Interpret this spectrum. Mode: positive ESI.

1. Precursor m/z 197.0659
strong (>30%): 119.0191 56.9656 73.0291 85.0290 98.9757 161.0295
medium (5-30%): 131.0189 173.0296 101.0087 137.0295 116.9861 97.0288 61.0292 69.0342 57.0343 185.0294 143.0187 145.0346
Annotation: Neutral losses: C6H6 to 119.0191. Collision energy 27.5.

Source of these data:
Study organism: Cinnamomum camphora
MS platform: Q Exactive
Title: Reference metabolome of Cinnamomum camphora, several tissues, redundant spectra removed
